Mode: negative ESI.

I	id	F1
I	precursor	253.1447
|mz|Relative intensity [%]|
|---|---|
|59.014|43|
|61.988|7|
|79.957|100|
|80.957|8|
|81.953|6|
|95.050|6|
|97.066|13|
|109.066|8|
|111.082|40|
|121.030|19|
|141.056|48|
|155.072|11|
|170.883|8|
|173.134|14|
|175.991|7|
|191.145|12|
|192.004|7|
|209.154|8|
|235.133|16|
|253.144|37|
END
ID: Ion formula probably C14H21O4-. Estimated probability 0.79. CE 27.5.
Peak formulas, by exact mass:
- 59.014: C2H3O2- loss of C12H18O2
- 95.050: C6H7O- loss of C8H14O3
- 97.066: C6H9O- loss of C8H12O3
- 109.066: C7H9O- loss of C7H12O3
- 111.082: C7H11O- loss of C7H10O3
- 121.030: C7H5O2- loss of C7H16O2
- 141.056: C7H9O3- loss of C7H12O
- 155.072: C8H11O3- loss of C6H10O
- 173.134: C13H17- loss of CH4O4
- 191.145: C13H19O- loss of CH2O3
- 209.154: C13H21O2- loss of CO2
- 235.133: C14H19O3- loss of H2O
- 253.144: C14H21O4- (precursor)

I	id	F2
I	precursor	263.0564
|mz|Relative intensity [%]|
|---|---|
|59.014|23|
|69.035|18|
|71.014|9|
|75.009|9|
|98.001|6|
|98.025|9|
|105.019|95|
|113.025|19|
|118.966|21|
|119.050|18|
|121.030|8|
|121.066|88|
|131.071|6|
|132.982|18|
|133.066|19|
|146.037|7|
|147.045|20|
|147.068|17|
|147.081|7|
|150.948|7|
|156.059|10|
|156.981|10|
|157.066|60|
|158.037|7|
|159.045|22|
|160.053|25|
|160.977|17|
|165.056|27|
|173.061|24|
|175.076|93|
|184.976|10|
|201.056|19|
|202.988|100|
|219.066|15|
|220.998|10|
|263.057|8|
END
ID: Ion formula probably C13H11O6-. Estimated probability 0.86. CE 27.5.
Peak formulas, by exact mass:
- 59.014: C2H3O2-
- 69.035: C4H5O- loss of C9H6O5
- 71.014: C3H3O2- loss of C10H8O4
- 75.009: C2H3O3- loss of C11H8O3
- 105.019: C3H5O4- loss of C10H6O2
- 113.025: C5H5O3- loss of C8H6O3
- 119.050: C8H7O- loss of C5H4O5
- 121.030: C7H5O2- loss of C6H6O4
- 133.066: C9H9O- loss of C4H2O5
- 147.045: C9H7O2- loss of C4H4O4
- 147.081: C10H11O- loss of C3O5
- 156.059: C11H8O-•
- 157.066: C11H9O- loss of C2H2O5
- 159.045: C10H7O2- loss of C3H4O4
- 160.053: C10H8O2-•
- 165.056: C9H9O3- loss of C4H2O3
- 173.061: C11H9O2- loss of C2H2O4
- 175.076: C11H11O2- loss of C2O4
- 201.056: C12H9O3- loss of CH2O3
- 219.066: C12H11O4- loss of CO2
- 263.057: C13H11O6- (precursor)

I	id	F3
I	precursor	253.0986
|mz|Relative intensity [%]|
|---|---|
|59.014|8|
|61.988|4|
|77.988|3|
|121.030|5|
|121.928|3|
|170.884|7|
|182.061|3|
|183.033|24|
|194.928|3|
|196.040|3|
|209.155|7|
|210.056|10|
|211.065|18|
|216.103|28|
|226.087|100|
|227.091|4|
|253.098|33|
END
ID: Ion formula probably C15H13N2O2-. Estimated probability 0.58. CE 27.5.
Peak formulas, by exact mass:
- 59.014: C2H3O2- loss of C13H10N2
- 121.030: C7H5O2- loss of C8H8N2
- 210.056: C13H8NO2- loss of C2H5N
- 211.065: C13H9NO2-•
- 226.087: C14H12NO2- loss of HCN
- 253.098: C15H13N2O2- (precursor)

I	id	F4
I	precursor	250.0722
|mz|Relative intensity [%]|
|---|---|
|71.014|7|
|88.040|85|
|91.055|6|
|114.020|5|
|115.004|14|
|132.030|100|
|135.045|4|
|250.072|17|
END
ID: Likely Phenylacetylaspartic acid, O=C(O)CC(NC(=O)Cc1ccccc1)C(=O)O (C12H13NO5, [M-H]-). Class: Carboxylic acids and derivatives. Estimated probability 0.85. CE 27.5.
Possible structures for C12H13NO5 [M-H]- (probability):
- Phenylacetylaspartic acid, O=C(O)CC(NC(=O)Cc1ccccc1)C(=O)O 85%
- none of these 15%
Peak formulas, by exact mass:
- 71.014: C3H3O2- loss of C9H9NO3
- 88.040: C3H6NO2- loss of C9H6O3
- 91.055: C7H7- (*Cc1ccccc1)
- 114.020: C4H4NO3- loss of C8H8O2
- 115.004: C4H3O4- (*C(CC(=O)O)C(=O)O)
- 132.030: C4H6NO4- (*NC(CC(=O)O)C(=O)O)
- 135.045: C8H7O2- loss of C4H5NO3
- 250.072: C12H12NO5- (precursor)

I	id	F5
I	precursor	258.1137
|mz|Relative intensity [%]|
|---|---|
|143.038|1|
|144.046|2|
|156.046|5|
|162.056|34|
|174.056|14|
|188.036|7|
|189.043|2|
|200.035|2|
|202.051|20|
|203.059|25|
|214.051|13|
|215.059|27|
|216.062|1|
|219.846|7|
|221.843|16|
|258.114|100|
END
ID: C15H16NO3-; most likely C15H17NO3 as [M-H]-. No structure assigned. Estimated probability 0.81. CE 27.5.
Peak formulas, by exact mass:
- 144.046: C9H6NO- loss of C6H10O2
- 156.046: C10H6NO- loss of C5H10O2
- 162.056: C9H8NO2- loss of C6H8O
- 174.056: C10H8NO2- loss of C5H8O
- 188.036: C10H6NO3- loss of C5H10
- 200.035: C11H6NO3- loss of C4H10
- 202.051: C11H8NO3- loss of C4H8
- 203.059: C11H9NO3-•
- 214.051: C12H8NO3- loss of C3H8
- 215.059: C12H9NO3-•
- 258.114: C15H16NO3- (precursor)

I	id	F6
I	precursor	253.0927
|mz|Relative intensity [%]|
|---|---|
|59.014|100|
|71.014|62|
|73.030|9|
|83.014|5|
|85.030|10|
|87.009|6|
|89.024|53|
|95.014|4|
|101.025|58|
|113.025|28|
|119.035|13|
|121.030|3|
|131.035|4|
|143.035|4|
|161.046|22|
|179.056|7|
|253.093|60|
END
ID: Tentatively OCC(O)COC1OC(CO)C(O)C(O)C1O or a related isomer (C9H18O8, [M-H]-). Class: Glycerolipids. Estimated probability 0.60. CE 27.5.
Possible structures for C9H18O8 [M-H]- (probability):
- OCC(O)COC1OC(CO)C(O)C(O)C1O 60%
- 2-(alpha-galactosyl)glycerol, OCC(CO)OC1OC(CO)C(O)C(O)C1O 14%
- OCC(CO)OC1(O)COC(CO)C(O)C1O 3%
- none of these 23%
Peak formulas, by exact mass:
- 59.014: C2H3O2- loss of C7H14O6
- 71.014: C3H3O2- loss of C6H14O6
- 73.030: C3H5O2- loss of C6H12O6
- 83.014: C4H3O2- loss of C5H14O6
- 85.030: C4H5O2- loss of C5H12O6
- 87.009: C3H3O3- loss of C6H14O5
- 89.024: C3H5O3- loss of C6H12O5
- 101.025: C4H5O3- loss of C5H12O5
- 113.025: C5H5O3- loss of C4H12O5
- 119.035: C4H7O4- loss of C5H10O4
- 143.035: C6H7O4- loss of C3H10O4
- 161.046: C6H9O5- loss of C3H8O3
- 179.056: C6H11O6- loss of C3H6O2
- 253.093: C9H17O8- (precursor)

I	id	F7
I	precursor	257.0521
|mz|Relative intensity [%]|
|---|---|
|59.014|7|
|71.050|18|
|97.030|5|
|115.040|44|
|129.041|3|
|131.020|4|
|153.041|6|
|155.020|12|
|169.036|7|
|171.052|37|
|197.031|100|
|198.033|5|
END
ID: Losses from the precursor: C2H4O2 to 197.031, C3H2O3 to 171.052. By mass alone: 59.014 C2H3O2-. CE 27.5.

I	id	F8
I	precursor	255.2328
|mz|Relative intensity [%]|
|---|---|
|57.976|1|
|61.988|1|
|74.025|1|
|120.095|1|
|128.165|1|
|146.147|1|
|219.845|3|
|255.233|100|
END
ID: Ion formula probably C16H31O2-. CE 27.5.

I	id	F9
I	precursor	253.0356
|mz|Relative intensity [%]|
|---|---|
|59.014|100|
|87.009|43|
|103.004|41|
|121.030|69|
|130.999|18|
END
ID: [M-H]- of C11H10O7; best candidate, uncertain: Benzoyl meso-tartaric acid, O=C(OC(C(=O)O)C(O)C(=O)O)c1ccccc1. Class: Benzene and substituted derivatives. Estimated probability 0.67. CE 27.5.
Possible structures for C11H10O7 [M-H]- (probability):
- Benzoyl meso-tartaric acid, O=C(OC(C(=O)O)C(O)C(=O)O)c1ccccc1 67%
- 4-benzoyloxy-2,3-dihydroxy-4-oxobutanoic acid, O=C(OC(=O)C(O)C(O)C(=O)O)c1ccccc1 8%
- none of these 25%
Peak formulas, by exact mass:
- 59.014: C2H3O2- loss of C9H6O5
- 87.009: C3H3O3- loss of C8H6O4
- 103.004: C3H3O4- loss of C8H6O3
- 121.030: C7H5O2- loss of C4H4O5
- 130.999: C4H3O5- loss of C7H6O2

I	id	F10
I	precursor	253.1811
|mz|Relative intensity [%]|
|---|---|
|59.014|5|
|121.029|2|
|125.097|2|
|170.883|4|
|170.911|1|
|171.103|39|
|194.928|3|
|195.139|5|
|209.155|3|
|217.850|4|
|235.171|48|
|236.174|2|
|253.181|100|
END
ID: C15H25O3-; most likely C15H26O3 as [M-H]-. No structure assigned. Estimated probability 0.96. CE 27.5.
Peak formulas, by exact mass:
- 59.014: C2H3O2- loss of C13H22O
- 121.029: C7H5O2- loss of C8H20O
- 125.097: C8H13O- loss of C7H12O2
- 171.103: C9H15O3- loss of C6H10
- 195.139: C12H19O2- loss of C3H6O
- 209.155: C13H21O2- loss of C2H4O
- 235.171: C15H23O2- loss of H2O
- 253.181: C15H25O3- (precursor)

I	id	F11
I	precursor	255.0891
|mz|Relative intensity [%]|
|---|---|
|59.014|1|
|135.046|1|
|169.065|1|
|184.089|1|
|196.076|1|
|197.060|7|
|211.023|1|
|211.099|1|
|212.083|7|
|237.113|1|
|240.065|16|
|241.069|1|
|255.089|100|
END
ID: Likely Lumiflavin, Cc1cc2nc3c(O)nc(=O)nc-3n(C)c2cc1C (C13H12N4O2, [M-H]-). Class: Pteridines and derivatives. Estimated probability 0.74. CE 27.5.
Possible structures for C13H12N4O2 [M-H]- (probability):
- Lumiflavin, Cc1cc2nc3c(O)nc(=O)nc-3n(C)c2cc1C 74%
- 1,7,8-trimethylbenzo[g]pteridine-2,4-dione, Cc1cc2nc3c(=O)[nH]c(=O)n(C)c3nc2cc1C 6%
- none of these 20%
Peak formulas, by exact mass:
- 184.089: C11H10N3- loss of C2HNO2
- 197.060: C11H7N3O-•
- 212.083: C12H10N3O- loss of HNCO
- 240.065: C12H8N4O2-•
- 255.089: C13H11N4O2- (precursor)

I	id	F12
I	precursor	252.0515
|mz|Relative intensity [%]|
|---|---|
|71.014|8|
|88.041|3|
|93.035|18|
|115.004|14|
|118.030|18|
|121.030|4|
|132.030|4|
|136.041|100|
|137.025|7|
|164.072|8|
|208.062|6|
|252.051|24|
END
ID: Likely N-Salicyloylaspartic acid, O=C(O)CC(NC(=O)c1ccccc1O)C(=O)O (C11H11NO6, [M-H]-). Class: Carboxylic acids and derivatives. Estimated probability 0.74. CE 27.5.
Possible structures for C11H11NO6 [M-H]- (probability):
- N-Salicyloylaspartic acid, O=C(O)CC(NC(=O)c1ccccc1O)C(=O)O 74%
- none of these 26%
Peak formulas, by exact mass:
- 71.014: C3H3O2- loss of C8H7NO4
- 93.035: C6H5O- (*c1ccccc1O)
- 115.004: C4H3O4- (*C(CC(=O)O)C(=O)O)
- 118.030: C7H4NO- loss of C4H6O5
- 121.030: C7H5O2- (*C(=O)c1ccccc1O)
- 136.041: C7H6NO2- (*NC(=O)c1ccccc1O)
- 137.025: C7H5O3- loss of C4H5NO3
- 164.072: C9H10NO2- loss of C2O4
- 208.062: C10H10NO4- loss of CO2
- 252.051: C11H10NO6- (precursor)

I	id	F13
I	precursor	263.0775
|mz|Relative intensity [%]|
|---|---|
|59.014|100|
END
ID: C10H15O8-; most likely C10H16O8 as [M-H]-. No structure assigned. Estimated probability 0.81. CE 27.5.
Peak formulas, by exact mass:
- 59.014: C2H3O2-

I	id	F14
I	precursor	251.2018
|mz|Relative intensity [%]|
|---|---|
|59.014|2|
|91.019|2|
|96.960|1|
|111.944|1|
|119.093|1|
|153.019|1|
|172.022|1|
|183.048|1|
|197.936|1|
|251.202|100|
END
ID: C16H27O2-; most likely C16H28O2 as [M-H]-. No structure assigned. CE 27.5.

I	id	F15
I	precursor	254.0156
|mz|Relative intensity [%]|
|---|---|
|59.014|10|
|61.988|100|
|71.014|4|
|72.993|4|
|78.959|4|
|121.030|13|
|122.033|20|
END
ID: Formula candidates: C7H12NO5S2- 0.13. CE 27.5.

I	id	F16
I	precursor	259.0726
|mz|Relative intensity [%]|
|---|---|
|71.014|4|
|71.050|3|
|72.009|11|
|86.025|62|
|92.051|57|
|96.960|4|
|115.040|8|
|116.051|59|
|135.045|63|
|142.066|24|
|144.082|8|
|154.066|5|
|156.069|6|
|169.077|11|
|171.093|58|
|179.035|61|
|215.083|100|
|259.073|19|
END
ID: [M-H]- of C13H12N2O4; best candidate, uncertain: O=C(O)C1Cc2c([nH]c3ccccc23)C(C(=O)O)N1. Estimated probability 0.61. CE 27.5.
Possible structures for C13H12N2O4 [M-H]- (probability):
- O=C(O)C1Cc2c([nH]c3ccccc23)C(C(=O)O)N1 61%
- none of these 39%
Peak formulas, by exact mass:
- 71.014: C3H3O2- loss of C10H8N2O2
- 72.009: C2H2NO2- loss of C11H9NO2
- 86.025: C3H4NO2- loss of C10H7NO2
- 92.051: C6H6N- loss of C7H5NO4
- 115.040: C5H7O3- loss of C8H4N2O
- 116.051: C8H6N- loss of C5H5NO4
- 135.045: C8H7O2- loss of C5H4N2O2
- 142.066: C10H8N- loss of C3H3NO4
- 144.082: C10H10N- loss of C3HNO4
- 154.066: C11H8N- loss of C2H3NO4
- 169.077: C11H9N2- loss of C2H2O4
- 171.093: C11H11N2- loss of C2O4
- 179.035: C9H7O4- loss of C4H4N2
- 215.083: C12H11N2O2- loss of CO2
- 259.073: C13H11N2O4- (precursor)

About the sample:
Study organism: Clematis chinensis
Acquired on: Q Exactive
Dataset: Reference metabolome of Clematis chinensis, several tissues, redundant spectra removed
